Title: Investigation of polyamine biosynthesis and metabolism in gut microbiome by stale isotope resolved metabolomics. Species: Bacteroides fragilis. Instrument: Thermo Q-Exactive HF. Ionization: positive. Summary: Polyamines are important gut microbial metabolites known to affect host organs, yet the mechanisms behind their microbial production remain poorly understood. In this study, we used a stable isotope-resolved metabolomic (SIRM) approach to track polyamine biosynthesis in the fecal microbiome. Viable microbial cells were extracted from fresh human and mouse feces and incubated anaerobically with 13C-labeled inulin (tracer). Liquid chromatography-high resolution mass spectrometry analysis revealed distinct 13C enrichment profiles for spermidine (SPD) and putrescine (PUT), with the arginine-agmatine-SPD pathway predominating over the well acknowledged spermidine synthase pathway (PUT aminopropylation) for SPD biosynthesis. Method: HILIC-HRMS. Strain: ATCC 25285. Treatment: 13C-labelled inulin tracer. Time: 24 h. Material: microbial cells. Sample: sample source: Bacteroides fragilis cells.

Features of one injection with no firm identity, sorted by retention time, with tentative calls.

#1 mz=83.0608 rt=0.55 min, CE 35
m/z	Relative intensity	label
83.0610	100	precursor
56.0503	6	C3H6N+ (loss of HCN)
72.0571	1
56.9665	1
Annotation: Tentative composition C4H7N2+.
Chance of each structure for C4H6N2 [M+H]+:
- Fomepizole, Cc1cn[nH]c1: 0.41
- other: 0.59

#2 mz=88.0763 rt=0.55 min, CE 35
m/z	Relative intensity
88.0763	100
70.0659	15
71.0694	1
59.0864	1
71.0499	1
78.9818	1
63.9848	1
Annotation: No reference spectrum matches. No confident formula. Losses from the precursor: H2O to 70.0659. Fragments with one fitting formula: 71.0499 C4H7O+, 70.0659 C4H8N+. Commonly read as 70.0659 (proline immonium), though other structures fit.

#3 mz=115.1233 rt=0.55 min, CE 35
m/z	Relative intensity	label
72.0815	100	C4H10N+ (loss of C2H5N)
55.0551	13	C4H7+ (loss of C2H8N2)
98.0970	10	C6H12N+ (loss of NH3)
115.1234	9	precursor
70.0659	4
58.0660	3
56.0503	3
86.0607	2
73.0768	2
Annotation: Ion C6H15N2+, likely [M+H]+ of C6H14N2; structure open.
Chance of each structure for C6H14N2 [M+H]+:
- 2,4,5-trimethylimidazolidine, CC1NC(C)C(C)N1: 0.05
- 2-methyl-1,3-diazepane, CC1NCCCCN1: 0.04
- N'-ethenylbutane-1,4-diamine, C=CNCCCCN: 0.04
- 2-(aziridin-1-yl)-2-methylpropan-1-amine, CC(C)(CN)N1CC1: 0.03
- other: 0.84

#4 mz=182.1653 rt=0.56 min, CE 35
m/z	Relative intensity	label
139.1232	100	C8H15N2+ (loss of C2H5N)
111.0922	19	C6H11N2+ (loss of C4H9N)
97.0766	14	C5H9N2+ (loss of C5H11N)
124.0875	14	C6H10N3+ (loss of C4H10)
164.1185	13
122.0717	11
182.1654	11	precursor
123.0920	10	C7H11N2+ (loss of C3H9N)
138.1028	9	C7H12N3+ (loss of C3H8)
139.0982	8
Annotation: Tentative composition C10H20N3+. This spectrum alone may not be enough to confirm it. The spectrum may be mixed.

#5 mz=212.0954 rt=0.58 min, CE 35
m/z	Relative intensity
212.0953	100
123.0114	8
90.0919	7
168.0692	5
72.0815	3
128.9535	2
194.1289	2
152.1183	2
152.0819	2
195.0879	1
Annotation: Composition C7H18NO4S+; not identified further. This scan alone may not settle the call.

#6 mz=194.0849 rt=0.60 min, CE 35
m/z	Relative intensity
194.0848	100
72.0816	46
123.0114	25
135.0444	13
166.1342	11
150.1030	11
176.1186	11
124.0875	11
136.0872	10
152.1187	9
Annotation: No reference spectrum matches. No confident formula. Fragments with one fitting formula: 72.0816 C4H10N+. The spectrum may be mixed.

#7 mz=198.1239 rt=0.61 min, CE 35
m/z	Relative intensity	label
198.1241	100	precursor
111.0923	43	C6H11N2+ (loss of C3H5NO2)
180.1137	28	C9H14N3O+ (loss of H2O)
138.1029	28	C7H12N3+ (loss of C2H4O2)
154.1340	24	C8H16N3+ (loss of CO2)
139.0868	22	C7H11N2O+ (loss of C2H5NO)
154.0979	21	C7H12N3O+ (loss of C2H4O)
99.0558	19	C4H7N2O+ (loss of C5H9NO)
100.0763	18	C5H10NO+ (loss of C4H6N2O)
138.0665	18	C6H8N3O+ (loss of C3H8O)
Annotation: Ion C9H16N3O2+, likely [M+H]+ of C9H15N3O2; structure open. The spectrum may be mixed.

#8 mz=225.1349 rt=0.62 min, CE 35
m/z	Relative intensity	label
225.1346	100	precursor
166.0977	31	C8H12N3O+ (loss of C2H5NO)
180.1133	30	C9H14N3O+ (loss of CH3NO)
165.0548	29	C7H7N3O2+•
207.1240	24	C10H15N4O+ (loss of H2O)
204.1882	21
154.0979	21	C7H12N3O+ (loss of C3H5NO)
124.0873	20	C6H10N3+
165.1139	19	C8H13N4+ (loss of C2H4O2)
93.0706	19	C7H9+
Annotation: Tentative composition C10H17N4O2+. The spectrum may be mixed.

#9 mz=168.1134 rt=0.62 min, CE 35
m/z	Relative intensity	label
168.1135	100	precursor
128.9538	89
150.1030	28	C8H12N3+ (loss of H2O)
126.1029	27	C6H12N3+ (loss of C2H2O)
109.0766	18	C6H9N2+ (loss of C2H5NO)
97.0765	14	C5H9N2+ (loss of C3H5NO)
110.0719	13	C5H8N3+ (loss of C3H6O)
123.0114	13
123.0921	13	C7H11N2+ (loss of CH3NO)
125.1077	12	C7H13N2+ (loss of HNCO)
Annotation: Ion C8H14N3O+, likely [M+H]+ of C8H13N3O; structure open.
Chance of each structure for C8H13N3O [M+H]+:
- CC(=O)N(C)CCc1c[nH]cn1 (in silico): 0.15
- other: 0.85

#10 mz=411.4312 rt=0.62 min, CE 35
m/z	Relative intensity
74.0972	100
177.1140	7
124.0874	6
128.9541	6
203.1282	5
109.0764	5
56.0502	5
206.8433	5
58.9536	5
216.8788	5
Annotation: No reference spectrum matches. Formula candidates: C26H55N2O+, score 0.70. Top candidate: [M+H]+ of C26H54N2O. Under C26H55N2O+: fragment formulas: 74.0972 C4H12N+, 56.0502 C3H6N+.

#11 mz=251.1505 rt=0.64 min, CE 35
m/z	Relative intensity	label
251.1498	100	precursor
241.9881	30
124.0872	27	C6H10N3+
207.1243	26	C10H15N4O+ (loss of C2H4O)
233.1397	24	C12H17N4O+ (loss of H2O)
150.1033	22	C8H12N3+
192.1138	19	C10H14N3O+ (loss of C2H5NO)
99.0559	18	C4H7N2O+
95.0610	17	C5H7N2+
138.1029	17	C7H12N3+
Annotation: Tentative composition C12H19N4O2+. This ion alone may not settle the call. The spectrum may be mixed.

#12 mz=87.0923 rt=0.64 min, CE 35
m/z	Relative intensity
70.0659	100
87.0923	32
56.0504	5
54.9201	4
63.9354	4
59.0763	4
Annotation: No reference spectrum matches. No confident formula. Losses from the precursor: NH3 to 70.0659. Fragments with one fitting formula: 70.0659 C4H8N+. Commonly read as 70.0659 (proline immonium), though other structures fit.

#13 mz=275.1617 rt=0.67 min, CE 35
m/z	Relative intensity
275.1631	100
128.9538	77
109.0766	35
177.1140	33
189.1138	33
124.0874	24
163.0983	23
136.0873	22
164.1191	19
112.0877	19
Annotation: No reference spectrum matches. No confident formula. Fragments with one fitting formula: 164.1191 C9H14N3+, 163.0983 C8H11N4+, 136.0873 C7H10N3+, 124.0874 C6H10N3+, 112.0877 C5H10N3+, 109.0766 C6H9N2+. The spectrum may be mixed.

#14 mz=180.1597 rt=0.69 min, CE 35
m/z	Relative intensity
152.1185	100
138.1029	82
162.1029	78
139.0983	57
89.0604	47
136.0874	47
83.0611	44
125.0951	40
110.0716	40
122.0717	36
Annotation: Tentative composition C8H22NO3+. This scan alone may not settle the call. The spectrum may be mixed.

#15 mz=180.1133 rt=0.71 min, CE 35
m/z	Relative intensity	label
180.1133	100	precursor
152.1185	41	C8H14N3+ (loss of CO)
162.1028	28	C9H12N3+ (loss of H2O)
138.1027	25	C7H12N3+ (loss of C2H2O)
89.0602	20
107.0707	18
125.0951	18
139.0981	15
136.0871	14	C7H10N3+ (loss of C2H4O)
124.0873	14	C6H10N3+ (loss of C3H4O)
Annotation: Tentative composition C9H14N3O+. The spectrum may be mixed.

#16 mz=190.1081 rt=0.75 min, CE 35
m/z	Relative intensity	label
190.1087	100	precursor
116.0711	54	C5H10NO2+ (loss of C3H6O2)
163.0978	19	C7H15O4+ (loss of HCN)
98.0606	17	C5H8NO+ (loss of C3H8O3)
125.0953	15
148.0873	10
149.0826	9
122.0717	8
162.1034	8
164.1188	7
Annotation: Tentative composition C8H16NO4+. This scan alone may not settle the call.

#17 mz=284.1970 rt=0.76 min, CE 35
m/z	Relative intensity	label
239.1395	100	C12H19N2O3+ (loss of C2H7N)
193.1344	40	C11H17N2O+ (loss of C3H9NO2)
235.8380	17
257.9889	15
57.0327	15
69.0828	14
162.8446	14
242.9563	13
227.1163	13
66.0149	13
Annotation: Tentative composition C14H26N3O3+. This scan alone may not settle the call.

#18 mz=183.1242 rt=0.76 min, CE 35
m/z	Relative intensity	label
183.1243	100	precursor
139.1232	57
124.0871	49	C6H10N3+ (loss of C2H5NO)
166.0976	46	C8H12N3O+ (loss of NH3)
126.1027	27	C6H12N3+ (loss of C2H3NO)
112.0874	27	C5H10N3+ (loss of C3H5NO)
140.0819	27	C6H10N3O+ (loss of C2H5N)
98.9846	27
83.0610	24	C4H7N2+
138.0663	24	C6H8N3O+ (loss of C2H7N)
Annotation: Ion C8H15N4O+, likely [M+H]+ of C8H14N4O; structure open.
Chance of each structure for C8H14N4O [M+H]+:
- CC(=O)NN(C)CCc1cnc[nH]1 (in silico): 0.11
- Carcinine, NCCC(=O)NCCc1c[nH]cn1: 0.09
- 3-(1H-imidazol-5-ylmethylamino)butanamide, CC(CC(N)=O)NCc1cnc[nH]1: 0.03
- other: 0.77

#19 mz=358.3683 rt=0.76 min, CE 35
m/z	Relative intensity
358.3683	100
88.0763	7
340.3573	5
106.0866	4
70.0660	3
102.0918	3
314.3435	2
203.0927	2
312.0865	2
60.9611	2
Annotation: Composition C22H48NO2+; not identified further.

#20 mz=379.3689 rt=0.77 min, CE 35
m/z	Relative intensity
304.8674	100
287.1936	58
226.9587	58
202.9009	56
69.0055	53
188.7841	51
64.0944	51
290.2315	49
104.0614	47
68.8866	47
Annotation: Tentative composition C24H47N2O+. This ion alone may not settle the call. Some main peaks are unassigned, so the spectrum may be mixed.

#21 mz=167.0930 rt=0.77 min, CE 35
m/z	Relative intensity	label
167.0930	100	precursor
139.0982	26	C6H11N4+ (loss of CO)
125.0826	24	C5H9N4+ (loss of C2H2O)
150.1029	20
124.0874	20	C6H10N3+ (loss of HNCO)
150.0664	20	C7H8N3O+ (loss of NH3)
122.0716	17	C6H8N3+ (loss of CH3NO)
140.0824	15	C6H10N3O+ (loss of HCN)
108.0563	14	C5H6N3+ (loss of C2H5NO)
148.0875	14
Annotation: Tentative composition C7H11N4O+.

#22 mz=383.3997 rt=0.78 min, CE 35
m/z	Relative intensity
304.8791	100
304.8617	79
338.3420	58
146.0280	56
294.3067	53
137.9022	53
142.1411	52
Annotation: Tentative composition C24H51N2O+. This ion alone may not settle the call. Some main peaks are unassigned, so the spectrum may be mixed.

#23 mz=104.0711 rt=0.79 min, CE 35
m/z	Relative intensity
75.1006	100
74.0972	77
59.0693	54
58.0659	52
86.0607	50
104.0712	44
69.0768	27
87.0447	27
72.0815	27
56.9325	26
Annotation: Composition C4H10NO2+; not identified further.

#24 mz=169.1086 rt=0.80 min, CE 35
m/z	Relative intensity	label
169.1091	100	precursor
128.9543	58
152.0821	50	C7H10N3O+ (loss of NH3)
126.1031	37	C6H12N3+ (loss of HNCO)
151.0871	33
109.0766	32	C6H9N2+ (loss of CH4N2O)
124.0874	31	C6H10N3+ (loss of CH3NO)
73.0767	31	C3H9N2+ (loss of C4H4N2O)
110.0716	25	C5H8N3+ (loss of C2H5NO)
127.0982	24	C5H11N4+ (loss of C2H2O)
Annotation: Tentative composition C7H13N4O+.

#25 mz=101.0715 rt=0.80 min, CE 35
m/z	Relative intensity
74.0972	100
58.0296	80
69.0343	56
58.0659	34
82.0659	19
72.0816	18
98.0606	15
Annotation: Tentative composition C4H9N2O+. The spectrum may be mixed.

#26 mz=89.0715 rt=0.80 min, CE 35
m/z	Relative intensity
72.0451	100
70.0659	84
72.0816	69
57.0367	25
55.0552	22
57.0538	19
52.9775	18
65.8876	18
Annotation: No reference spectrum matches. No confident formula. Losses from the precursor: NH3 to 72.0451. Fragments with one fitting formula: 72.0451 C3H6NO+. The spectrum may be mixed.

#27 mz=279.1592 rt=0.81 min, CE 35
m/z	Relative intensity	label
149.0236	100	C8H5O3+
57.0707	5	C4H9+
150.0269	4
203.0956	4
Annotation: Ion C16H23O4+, likely [M+H]+ of C16H22O4; structure open.
Chance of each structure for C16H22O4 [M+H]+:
- Dibutyl phthalate, CCCCOC(=O)c1ccccc1C(=O)OCCCC: 0.30
- Diisobutyl phthalate, CC(C)COC(=O)c1ccccc1C(=O)OCC(C)C: 0.08
- other: 0.62

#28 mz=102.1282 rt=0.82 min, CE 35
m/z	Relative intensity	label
102.1283	100	precursor
74.0972	15	C4H12N+ (loss of C2H4)
58.0660	5	C3H8N+ (loss of C3H8)
72.0815	3	C4H10N+ (loss of C2H6)
Annotation: Tentatively Triethylamine, CCN(CC)CC (C6H15N, [M+H]+). Likely class: Organonitrogen compounds.
Chance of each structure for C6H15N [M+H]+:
- Triethylamine, CCN(CC)CC: 0.55
- other: 0.45

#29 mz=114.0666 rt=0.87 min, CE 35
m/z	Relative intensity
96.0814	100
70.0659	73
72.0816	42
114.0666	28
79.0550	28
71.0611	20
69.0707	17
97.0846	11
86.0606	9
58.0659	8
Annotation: Ion C4H8N3O+, likely [M+H]+ of C4H7N3O; structure open. The spectrum may be mixed.

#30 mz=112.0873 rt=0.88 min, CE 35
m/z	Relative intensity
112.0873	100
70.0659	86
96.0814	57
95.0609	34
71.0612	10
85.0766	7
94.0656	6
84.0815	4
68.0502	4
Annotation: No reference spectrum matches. No confident formula. Losses from the precursor: NH3 to 95.0609. Fragments with one fitting formula: 95.0609 C5H7N2+, 85.0766 C4H9N2+, 70.0659 C4H8N+. Commonly read as 70.0659 (proline immonium), though other structures fit.

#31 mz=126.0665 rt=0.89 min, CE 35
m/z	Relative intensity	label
126.0665	100	precursor
108.0562	13	C5H6N3+ (loss of H2O)
56.0503	13	C3H6N+ (loss of C2H2N2O)
109.0763	11
84.0815	9
83.0611	8	C4H7N2+ (loss of HNCO)
85.0769	7
84.0564	7	C3H6N3+ (loss of C2H2O)
98.0718	6	C4H8N3+ (loss of CO)
68.0502	5	C4H6N+ (loss of CH2N2O)
Annotation: Ion C5H8N3O+, likely [M+H]+ of C5H7N3O; structure open.
Chance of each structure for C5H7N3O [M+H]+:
- 1-(2-amino-1H-imidazol-5-yl)ethanone, CC(=O)c1cnc(N)[nH]1: 0.13
- N-(1H-imidazol-5-yl)acetamide, CC(=O)Nc1cnc[nH]1: 0.05
- other: 0.82

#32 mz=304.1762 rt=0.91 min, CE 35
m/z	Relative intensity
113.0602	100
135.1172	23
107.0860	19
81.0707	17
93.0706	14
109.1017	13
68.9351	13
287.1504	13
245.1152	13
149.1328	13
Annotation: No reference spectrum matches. Formula candidates: C14H26NO6+, score 0.50. Under C14H26NO6+: main product ions: 287.1504 C14H23O6+, 149.1328 C11H17+, 135.1172 C10H15+, 113.0602 C6H9O2+, 109.1017 C8H13+, 107.0860 C8H11+, 93.0706 C7H9+, 81.0707 C6H9+. Losses from the precursor: NH3 to 287.1504.

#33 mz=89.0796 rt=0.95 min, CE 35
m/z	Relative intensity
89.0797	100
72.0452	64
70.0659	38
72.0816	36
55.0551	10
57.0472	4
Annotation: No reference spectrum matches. No confident formula. The spectrum may be mixed.

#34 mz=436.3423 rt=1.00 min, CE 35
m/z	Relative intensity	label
149.0236	100	C8H5O3+
100.0762	15
167.0341	13	C8H7O4+
71.0863	11	C5H11+
304.8672	7
272.7230	5
57.0707	5	C4H9+
291.1833	5
369.7511	5
228.1512	5
Annotation: Ion C26H46NO4+, likely [M+NH4]+ of C26H42O4; structure open.
Chance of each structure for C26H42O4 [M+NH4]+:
- Dinonyl phthalate, CCCCCCCCCOC(=O)c1ccccc1C(=O)OCCCCCCCCC: 0.11
- Octyl decyl phthalate, CCCCCCCCCCOC(=O)c1ccccc1C(=O)OCCCCCCCC: 0.05
- 1-O-heptyl 2-O-undecyl benzene-1,2-dicarboxylate, CCCCCCCCCCCOC(=O)c1ccccc1C(=O)OCCCCCCC: 0.04
- bis(2-ethylheptyl) benzene-1,2-dicarboxylate, CCCCCC(CC)COC(=O)c1ccccc1C(=O)OCC(CC)CCCCC: 0.03
- other: 0.77
